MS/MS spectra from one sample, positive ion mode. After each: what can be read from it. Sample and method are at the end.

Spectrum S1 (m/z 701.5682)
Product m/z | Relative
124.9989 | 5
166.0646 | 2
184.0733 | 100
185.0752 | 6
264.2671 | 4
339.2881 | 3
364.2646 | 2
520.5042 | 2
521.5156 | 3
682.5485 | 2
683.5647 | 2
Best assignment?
Formula candidates: C39H77N2O8+ 0.12. RT = 12.5 min

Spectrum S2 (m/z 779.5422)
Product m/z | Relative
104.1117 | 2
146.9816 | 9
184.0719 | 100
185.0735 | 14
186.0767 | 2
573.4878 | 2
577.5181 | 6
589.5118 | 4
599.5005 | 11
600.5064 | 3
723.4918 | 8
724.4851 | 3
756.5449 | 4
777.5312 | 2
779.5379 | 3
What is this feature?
Tentatively the lipid PC 36:6 (C44H76NO8P, [M+H]+). What was isolated is the M+1 isotope of that ion. (p = 0.69). RT = 13.0 min

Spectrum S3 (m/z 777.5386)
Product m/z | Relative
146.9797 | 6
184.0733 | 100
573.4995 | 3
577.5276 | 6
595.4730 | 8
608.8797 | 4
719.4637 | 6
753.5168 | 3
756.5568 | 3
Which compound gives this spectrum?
Likely the lipid PS 34:2 (C40H74NO10P, [M+NH4]+). (p = 0.72). RT = 13.2 min.
Fragment ions: 719.4637 = C36H68N2O10P+

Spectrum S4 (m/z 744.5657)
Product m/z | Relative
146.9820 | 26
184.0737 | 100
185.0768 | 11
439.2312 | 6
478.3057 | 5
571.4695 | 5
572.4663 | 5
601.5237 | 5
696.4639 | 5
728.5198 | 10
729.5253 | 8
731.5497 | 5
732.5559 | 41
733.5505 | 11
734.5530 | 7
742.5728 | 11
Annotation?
Ion formula probably C40H79N3O7P+. (p = 0.51). RT = 16.4 min.
Fragment ions: 478.3057 = C22H45N3O6P+

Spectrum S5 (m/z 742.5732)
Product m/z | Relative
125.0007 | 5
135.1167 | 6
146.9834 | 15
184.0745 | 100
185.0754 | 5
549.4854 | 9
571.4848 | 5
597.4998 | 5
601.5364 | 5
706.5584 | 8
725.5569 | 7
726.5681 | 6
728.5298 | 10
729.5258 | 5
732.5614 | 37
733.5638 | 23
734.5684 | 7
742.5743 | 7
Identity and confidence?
Ion C42H81NO7P+, likely [M+H]+ of C42H80NO7P; structure open. Likely class: Glycerophospholipids. (p = 0.94). RT = 16.4 min.
Fragment ions: 135.1167 = C10H15+; 549.4854 = C35H65O4+; 571.4848 = C34H68O4P+; 597.4998 = C36H70O4P+; 742.5743 = C42H81NO7P+ (precursor)

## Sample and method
Source: Homo sapiens
Instrument: maXis
This injection: clinical group: cystic fibrosis; material: lung tissue; extract: ethyl acetate:methanol:water 2:2:1
Title: Cystic Fibrosis Human lung tissue
